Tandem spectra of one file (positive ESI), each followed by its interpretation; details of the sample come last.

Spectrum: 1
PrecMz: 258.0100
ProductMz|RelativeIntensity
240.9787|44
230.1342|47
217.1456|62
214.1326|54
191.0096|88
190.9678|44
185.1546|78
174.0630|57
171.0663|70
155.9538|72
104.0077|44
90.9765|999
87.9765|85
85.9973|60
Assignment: Likely inorganic or metal-containing ion. Estimated probability 0.80. Observed at 559 s.

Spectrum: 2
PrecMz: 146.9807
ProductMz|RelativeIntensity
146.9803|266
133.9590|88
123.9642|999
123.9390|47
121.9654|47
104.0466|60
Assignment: Likely inorganic or metal-containing ion. Estimated probability 0.80. Observed at 563 s.

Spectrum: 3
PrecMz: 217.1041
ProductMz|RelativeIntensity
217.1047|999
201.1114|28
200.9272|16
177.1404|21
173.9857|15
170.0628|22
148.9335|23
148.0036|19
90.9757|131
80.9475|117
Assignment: Likely inorganic or metal-containing ion. This scan alone may not settle the call. Estimated probability 0.60. Observed at 569 s.

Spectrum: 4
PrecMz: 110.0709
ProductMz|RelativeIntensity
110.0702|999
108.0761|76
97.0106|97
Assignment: Ion formula C5H8N3+; adduct and structure open. This scan alone may not settle the call. Observed at 570 s.

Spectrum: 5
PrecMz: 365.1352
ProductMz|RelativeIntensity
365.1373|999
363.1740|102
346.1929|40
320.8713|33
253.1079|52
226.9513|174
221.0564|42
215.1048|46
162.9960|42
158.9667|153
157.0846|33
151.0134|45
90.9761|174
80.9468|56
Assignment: Tentative composition C20H22NaO5+. This scan alone may not settle the call. Observed at 571 s.

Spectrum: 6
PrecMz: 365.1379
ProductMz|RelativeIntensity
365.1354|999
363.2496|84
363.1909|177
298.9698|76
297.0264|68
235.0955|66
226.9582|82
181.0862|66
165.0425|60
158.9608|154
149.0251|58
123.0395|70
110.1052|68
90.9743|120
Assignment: Tentative composition C20H22NaO5+. This scan alone may not settle the call. Observed at 572 s.

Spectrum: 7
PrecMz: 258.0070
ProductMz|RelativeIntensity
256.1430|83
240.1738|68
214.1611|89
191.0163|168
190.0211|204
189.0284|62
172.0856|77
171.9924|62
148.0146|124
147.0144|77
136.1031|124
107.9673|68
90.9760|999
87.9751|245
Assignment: Likely inorganic or metal-containing ion. This scan alone may not settle the call. Estimated probability 0.72. Observed at 575 s.

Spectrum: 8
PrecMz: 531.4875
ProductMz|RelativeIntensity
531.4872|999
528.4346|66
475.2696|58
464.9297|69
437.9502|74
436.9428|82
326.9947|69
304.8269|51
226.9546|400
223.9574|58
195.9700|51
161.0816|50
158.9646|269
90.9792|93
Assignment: Ion formula C32H64N2NaO2+; adduct and structure open. This ion alone may not settle the call. Observed at 575 s.

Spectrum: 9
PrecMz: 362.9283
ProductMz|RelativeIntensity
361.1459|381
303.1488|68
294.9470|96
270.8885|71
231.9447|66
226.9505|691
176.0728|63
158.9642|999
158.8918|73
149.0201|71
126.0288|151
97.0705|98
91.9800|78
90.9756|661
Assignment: Likely inorganic or metal-containing ion. This scan alone may not settle the call. Estimated probability 0.61. Observed at 576 s.

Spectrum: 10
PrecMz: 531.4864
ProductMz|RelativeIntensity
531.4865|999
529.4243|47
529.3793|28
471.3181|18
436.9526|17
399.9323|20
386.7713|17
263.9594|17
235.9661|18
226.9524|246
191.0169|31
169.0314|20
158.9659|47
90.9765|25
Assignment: Ion formula C32H64N2NaO2+; adduct and structure open. This ion alone may not settle the call. Observed at 576 s.

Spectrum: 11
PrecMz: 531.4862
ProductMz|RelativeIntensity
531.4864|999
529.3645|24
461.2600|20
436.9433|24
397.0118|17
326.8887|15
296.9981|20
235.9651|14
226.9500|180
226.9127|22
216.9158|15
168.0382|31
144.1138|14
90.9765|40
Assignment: Ion formula C32H64N2NaO2+; adduct and structure open. This ion alone may not settle the call. Observed at 577 s.

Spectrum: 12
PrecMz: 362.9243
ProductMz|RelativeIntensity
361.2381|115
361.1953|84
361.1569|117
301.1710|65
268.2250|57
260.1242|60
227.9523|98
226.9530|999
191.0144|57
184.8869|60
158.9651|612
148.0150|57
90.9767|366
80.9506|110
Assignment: Likely inorganic or metal-containing ion. Estimated probability 0.80. Observed at 577 s.

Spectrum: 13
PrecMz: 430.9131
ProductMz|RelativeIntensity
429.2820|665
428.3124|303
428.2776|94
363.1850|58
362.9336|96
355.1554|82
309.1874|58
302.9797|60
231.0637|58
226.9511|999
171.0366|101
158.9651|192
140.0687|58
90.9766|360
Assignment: Likely inorganic or metal-containing ion. This scan alone may not settle the call. Estimated probability 0.76. Observed at 577 s.

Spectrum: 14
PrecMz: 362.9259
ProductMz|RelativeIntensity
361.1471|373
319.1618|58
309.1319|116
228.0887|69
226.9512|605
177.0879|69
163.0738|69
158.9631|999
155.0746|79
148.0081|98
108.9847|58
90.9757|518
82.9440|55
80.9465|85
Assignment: Likely inorganic or metal-containing ion. Estimated probability 0.80. Observed at 578 s.

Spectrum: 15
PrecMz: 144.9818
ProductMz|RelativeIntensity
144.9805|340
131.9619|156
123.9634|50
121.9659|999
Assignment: Likely inorganic or metal-containing ion. Estimated probability 0.80. Observed at 581 s.

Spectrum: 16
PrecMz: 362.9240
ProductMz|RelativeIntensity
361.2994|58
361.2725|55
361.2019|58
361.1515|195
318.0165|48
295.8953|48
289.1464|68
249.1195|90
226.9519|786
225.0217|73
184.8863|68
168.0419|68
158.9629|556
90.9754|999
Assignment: Likely inorganic or metal-containing ion. Estimated probability 0.80. Observed at 582 s.

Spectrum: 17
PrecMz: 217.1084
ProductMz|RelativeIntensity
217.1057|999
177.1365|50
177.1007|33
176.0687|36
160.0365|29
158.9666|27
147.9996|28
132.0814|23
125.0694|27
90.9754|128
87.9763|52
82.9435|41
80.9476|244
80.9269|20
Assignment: Likely inorganic or metal-containing ion. This scan alone may not settle the call. Estimated probability 0.61. Observed at 584 s.

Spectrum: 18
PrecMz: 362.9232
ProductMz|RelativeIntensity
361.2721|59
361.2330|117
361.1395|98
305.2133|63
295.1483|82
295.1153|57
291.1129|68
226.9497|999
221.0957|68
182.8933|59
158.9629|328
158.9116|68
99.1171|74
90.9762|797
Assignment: Likely inorganic or metal-containing ion. Estimated probability 0.80. Observed at 584 s.

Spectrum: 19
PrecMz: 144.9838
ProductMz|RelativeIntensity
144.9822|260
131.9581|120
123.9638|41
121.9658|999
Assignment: Tentative composition C5H2N2NaS+. This scan alone may not settle the call. Some main peaks are unassigned, so the spectrum may be mixed. Observed at 585 s.

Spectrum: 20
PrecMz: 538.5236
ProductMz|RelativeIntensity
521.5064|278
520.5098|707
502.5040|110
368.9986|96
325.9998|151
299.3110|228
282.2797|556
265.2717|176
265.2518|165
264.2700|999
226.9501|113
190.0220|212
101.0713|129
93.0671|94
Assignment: Tentative composition C34H68NO3+. Estimated probability 0.80. Observed at 585 s.
Fragment ions: 520.5098: C34H66NO2+ | 282.2797: C18H36NO+ | 265.2518: C18H33O+ | 264.2700: C18H34N+

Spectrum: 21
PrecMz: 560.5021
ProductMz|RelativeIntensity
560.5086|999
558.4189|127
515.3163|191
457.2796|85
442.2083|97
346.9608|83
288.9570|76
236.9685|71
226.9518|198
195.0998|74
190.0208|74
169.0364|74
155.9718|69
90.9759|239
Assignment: Tentative composition C36H66NO3+. This scan alone may not settle the call. Observed at 587 s.

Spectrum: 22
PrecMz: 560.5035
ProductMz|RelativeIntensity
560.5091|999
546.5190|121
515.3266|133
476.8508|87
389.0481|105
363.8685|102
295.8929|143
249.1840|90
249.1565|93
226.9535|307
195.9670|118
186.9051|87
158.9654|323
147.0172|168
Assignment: Tentative composition C36H66NO3+. This scan alone may not settle the call. Observed at 588 s.

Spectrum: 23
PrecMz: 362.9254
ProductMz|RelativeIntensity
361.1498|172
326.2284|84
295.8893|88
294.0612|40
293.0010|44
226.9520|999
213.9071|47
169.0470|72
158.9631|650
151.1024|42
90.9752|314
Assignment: Likely inorganic or metal-containing ion. Estimated probability 0.80. Observed at 593 s.

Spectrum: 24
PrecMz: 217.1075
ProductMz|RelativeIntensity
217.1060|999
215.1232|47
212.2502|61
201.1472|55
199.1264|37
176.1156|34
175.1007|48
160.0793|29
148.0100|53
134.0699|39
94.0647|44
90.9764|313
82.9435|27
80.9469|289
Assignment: Likely inorganic or metal-containing ion. Estimated probability 0.80. Observed at 594 s.

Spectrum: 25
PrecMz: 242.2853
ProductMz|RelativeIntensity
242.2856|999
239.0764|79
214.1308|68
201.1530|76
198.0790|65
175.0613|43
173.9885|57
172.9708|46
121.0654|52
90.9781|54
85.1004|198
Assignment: Tentative composition C16H36N+. Observed at 605 s.

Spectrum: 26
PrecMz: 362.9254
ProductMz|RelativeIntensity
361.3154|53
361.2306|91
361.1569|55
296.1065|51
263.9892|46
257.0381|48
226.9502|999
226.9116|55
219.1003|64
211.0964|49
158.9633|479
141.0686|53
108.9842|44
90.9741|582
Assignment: Likely inorganic or metal-containing ion. Estimated probability 0.80. Observed at 609 s.

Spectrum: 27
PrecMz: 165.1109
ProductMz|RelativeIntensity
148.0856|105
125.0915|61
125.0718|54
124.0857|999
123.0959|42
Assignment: Tentative composition C6H14N4Na+. This ion alone may not settle the call. Estimated probability 0.78. Observed at 614 s.
Fragment ions: 148.0856: C6H11N3Na+ | 124.0857: C4H11N3Na+

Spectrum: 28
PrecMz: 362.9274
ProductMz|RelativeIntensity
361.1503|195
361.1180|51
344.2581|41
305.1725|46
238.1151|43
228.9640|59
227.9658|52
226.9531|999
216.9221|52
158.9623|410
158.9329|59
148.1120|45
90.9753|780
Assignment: Likely inorganic or metal-containing ion. Estimated probability 0.80. Observed at 614 s.

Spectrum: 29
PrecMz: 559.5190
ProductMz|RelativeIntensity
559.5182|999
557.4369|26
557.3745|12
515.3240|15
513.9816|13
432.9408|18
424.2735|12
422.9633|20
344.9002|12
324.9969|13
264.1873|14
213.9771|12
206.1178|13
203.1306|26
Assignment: Tentative composition C34H68N2NaO2+. This ion alone may not settle the call. Observed at 620 s.

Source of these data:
Sample origin: Homo sapiens
MS platform: impact
Clinical group: healthy
Time: day 12
Method: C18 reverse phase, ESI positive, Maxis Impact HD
Extract: ethanol-water (9:1)
Material: feces
Data set: Malawi Legume Study
